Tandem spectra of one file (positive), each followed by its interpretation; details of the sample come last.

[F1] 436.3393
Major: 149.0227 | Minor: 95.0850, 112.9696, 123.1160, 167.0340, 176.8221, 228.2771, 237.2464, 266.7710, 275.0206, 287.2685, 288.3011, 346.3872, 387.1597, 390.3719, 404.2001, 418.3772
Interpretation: Small ions: 123.1160 C9H15+, 95.0850 C7H11+. Retention time: 1819 s.

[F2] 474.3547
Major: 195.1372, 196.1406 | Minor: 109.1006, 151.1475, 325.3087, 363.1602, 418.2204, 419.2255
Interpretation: Small ions: 151.1475 C11H19+, 109.1006 C8H13+. Retention time: 1804 s.

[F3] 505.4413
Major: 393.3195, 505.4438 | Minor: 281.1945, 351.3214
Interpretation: No annotation. Retention time: 1777 s.

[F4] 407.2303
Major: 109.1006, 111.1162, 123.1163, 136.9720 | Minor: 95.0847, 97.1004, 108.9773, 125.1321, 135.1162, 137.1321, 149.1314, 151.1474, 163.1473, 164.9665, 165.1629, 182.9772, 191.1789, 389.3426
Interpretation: Small ions: 165.1629 C12H21+, 163.1473 C12H19+, 151.1474 C11H19+, 149.1314 C11H17+, 137.1321 C10H17+, 135.1162 C10H15+, 123.1163 C9H15+, 111.1162 C8H15+, 109.1006 C8H13+, 97.1004 C7H13+, 95.0847 C7H11+. Retention time: 1711 s.

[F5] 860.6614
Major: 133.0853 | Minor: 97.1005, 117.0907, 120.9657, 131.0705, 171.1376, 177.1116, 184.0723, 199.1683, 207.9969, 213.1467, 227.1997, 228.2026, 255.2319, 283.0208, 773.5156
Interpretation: Small ions: 171.1376 C10H19O2+, 133.0853 C6H13O3+, 117.0907 C6H13O2+, 97.1005 C7H13+. Retention time: 1786 s.

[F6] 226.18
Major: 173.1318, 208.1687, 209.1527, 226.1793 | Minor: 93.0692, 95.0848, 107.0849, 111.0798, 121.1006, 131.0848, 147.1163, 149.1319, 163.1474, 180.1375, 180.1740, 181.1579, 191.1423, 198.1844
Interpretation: Small ions: 163.1474 C12H19+, 149.1319 C11H17+, 121.1006 C9H13+, 107.0849 C8H11+, 95.0848 C7H11+, 93.0692 C7H9+. Retention time: 1726 s.

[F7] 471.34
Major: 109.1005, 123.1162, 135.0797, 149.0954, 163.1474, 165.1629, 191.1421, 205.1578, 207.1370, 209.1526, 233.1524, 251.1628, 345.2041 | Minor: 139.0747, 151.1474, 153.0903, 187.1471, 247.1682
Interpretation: Small ions: 165.1629 C12H21+, 163.1474 C12H19+, 151.1474 C11H19+, 149.0954 C10H13O+, 135.0797 C9H11O+, 123.1162 C9H15+, 109.1005 C8H13+. Retention time: 1740 s.

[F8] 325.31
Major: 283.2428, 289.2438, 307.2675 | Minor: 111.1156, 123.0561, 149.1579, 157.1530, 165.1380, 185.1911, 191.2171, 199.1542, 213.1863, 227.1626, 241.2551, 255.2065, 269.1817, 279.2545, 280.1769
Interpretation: Small ions: 111.1156 C8H15+. Retention time: 1726 s.

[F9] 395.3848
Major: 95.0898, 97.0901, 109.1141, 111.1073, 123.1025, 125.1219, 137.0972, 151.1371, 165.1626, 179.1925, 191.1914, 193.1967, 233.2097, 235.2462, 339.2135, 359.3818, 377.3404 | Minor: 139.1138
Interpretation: Small ions: 165.1626 C12H21+. Retention time: 1724 s.

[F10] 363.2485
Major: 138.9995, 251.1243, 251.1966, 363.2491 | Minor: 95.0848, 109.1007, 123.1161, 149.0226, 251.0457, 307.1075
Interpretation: Small ions: 123.1161 C9H15+, 109.1007 C8H13+. Retention time: 1750 s.

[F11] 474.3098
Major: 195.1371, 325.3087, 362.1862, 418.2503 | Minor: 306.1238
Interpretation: No confident match or formula. Retention time: 1847 s.

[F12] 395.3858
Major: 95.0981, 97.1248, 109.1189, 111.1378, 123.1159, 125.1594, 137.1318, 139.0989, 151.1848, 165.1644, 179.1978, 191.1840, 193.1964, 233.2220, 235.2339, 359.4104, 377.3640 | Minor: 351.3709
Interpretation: Small ions: 137.1318 C10H17+, 123.1159 C9H15+. Retention time: 1790 s.

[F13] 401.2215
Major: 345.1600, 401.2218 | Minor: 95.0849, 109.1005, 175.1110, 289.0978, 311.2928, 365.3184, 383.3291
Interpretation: Small ions: 95.0849 C7H11+. Retention time: 1791 s.

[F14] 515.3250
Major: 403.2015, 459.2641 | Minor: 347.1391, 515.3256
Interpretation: No confident match or formula. Retention time: 1746 s.

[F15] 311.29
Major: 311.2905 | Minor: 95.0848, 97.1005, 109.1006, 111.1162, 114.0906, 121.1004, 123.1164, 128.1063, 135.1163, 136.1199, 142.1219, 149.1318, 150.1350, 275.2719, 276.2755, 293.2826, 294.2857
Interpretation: Small ions: 111.1162 C8H15+, 109.1006 C8H13+, 97.1005 C7H13+, 95.0848 C7H11+. Retention time: 1658 s.

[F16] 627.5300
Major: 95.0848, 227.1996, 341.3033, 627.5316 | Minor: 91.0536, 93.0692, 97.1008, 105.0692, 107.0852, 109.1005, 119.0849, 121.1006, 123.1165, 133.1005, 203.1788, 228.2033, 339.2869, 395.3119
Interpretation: Small ions: 133.1005 C10H13+, 123.1165 C9H15+, 121.1006 C9H13+, 119.0849 C9H11+, 109.1005 C8H13+, 107.0852 C8H11+, 105.0692 C8H9+, 97.1008 C7H13+, 95.0848 C7H11+, 93.0692 C7H9+, 91.0536 C7H7+. Retention time: 1769 s.

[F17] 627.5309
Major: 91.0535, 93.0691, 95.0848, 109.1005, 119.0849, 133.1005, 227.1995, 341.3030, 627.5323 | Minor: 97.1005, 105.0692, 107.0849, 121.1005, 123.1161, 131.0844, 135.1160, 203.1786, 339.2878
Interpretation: Small ions: 135.1160 C10H15+, 133.1005 C10H13+, 131.0844 C10H11+, 123.1161 C9H15+, 121.1005 C9H13+, 119.0849 C9H11+, 109.1005 C8H13+, 107.0849 C8H11+, 105.0692 C8H9+, 97.1005 C7H13+, 95.0848 C7H11+, 93.0691 C7H9+, 91.0535 C7H7+. Retention time: 1692 s.

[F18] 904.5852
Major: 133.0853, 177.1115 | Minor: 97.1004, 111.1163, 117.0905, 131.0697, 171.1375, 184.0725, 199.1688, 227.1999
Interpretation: Small ions: 171.1375 C10H19O2+, 133.0853 C6H13O3+, 131.0697 C6H11O3+, 117.0905 C6H13O2+, 111.1163 C8H15+, 97.1004 C7H13+. Retention time: 1754 s.

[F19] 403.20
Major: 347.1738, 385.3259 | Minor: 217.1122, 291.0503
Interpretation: No confident match or formula. Retention time: 1656 s.

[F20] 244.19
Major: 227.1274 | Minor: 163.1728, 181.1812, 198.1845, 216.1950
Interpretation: No annotation. Retention time: 1685 s.

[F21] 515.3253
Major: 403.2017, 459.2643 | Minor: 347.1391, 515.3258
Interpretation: Unassigned. Retention time: 1814 s.

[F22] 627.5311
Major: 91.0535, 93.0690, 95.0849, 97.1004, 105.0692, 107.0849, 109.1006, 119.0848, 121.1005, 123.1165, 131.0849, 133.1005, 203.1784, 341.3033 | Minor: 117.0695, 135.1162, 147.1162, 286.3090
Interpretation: Small ions: 147.1162 C11H15+, 135.1162 C10H15+, 133.1005 C10H13+, 131.0849 C10H11+, 123.1165 C9H15+, 121.1005 C9H13+, 119.0848 C9H11+, 117.0695 C9H9+, 109.1006 C8H13+, 107.0849 C8H11+, 105.0692 C8H9+, 97.1004 C7H13+, 95.0849 C7H11+, 93.0690 C7H9+, 91.0535 C7H7+. Retention time: 1836 s.

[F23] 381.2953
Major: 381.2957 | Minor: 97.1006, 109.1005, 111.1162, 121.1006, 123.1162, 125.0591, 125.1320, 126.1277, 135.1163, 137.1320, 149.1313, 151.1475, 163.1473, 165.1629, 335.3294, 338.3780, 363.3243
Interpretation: Small ions: 165.1629 C12H21+, 163.1473 C12H19+, 151.1475 C11H19+, 149.1313 C11H17+, 137.1320 C10H17+, 135.1163 C10H15+, 126.1277 C8H16N+, 125.1320 C9H17+, 125.0591 C7H9O2+, 123.1162 C9H15+, 121.1006 C9H13+, 111.1162 C8H15+, 109.1005 C8H13+, 97.1006 C7H13+. Retention time: 1841 s.

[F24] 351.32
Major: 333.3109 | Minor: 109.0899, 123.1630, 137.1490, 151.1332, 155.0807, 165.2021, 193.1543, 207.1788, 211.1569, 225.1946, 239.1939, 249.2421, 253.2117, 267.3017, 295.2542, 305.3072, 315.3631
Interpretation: Unknown. Retention time: 1862 s.

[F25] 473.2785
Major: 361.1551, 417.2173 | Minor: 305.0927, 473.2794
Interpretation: No confident match or formula. Retention time: 1774 s.

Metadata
Sample origin: Homo sapiens
Mass spectrometer: LTQ Orbitrap Velos
Method: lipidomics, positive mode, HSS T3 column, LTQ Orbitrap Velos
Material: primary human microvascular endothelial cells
Time: 12 h
Treatment: icMERS-CoV infection
Extract: MPLEx chloroform phase (lipids)
Study: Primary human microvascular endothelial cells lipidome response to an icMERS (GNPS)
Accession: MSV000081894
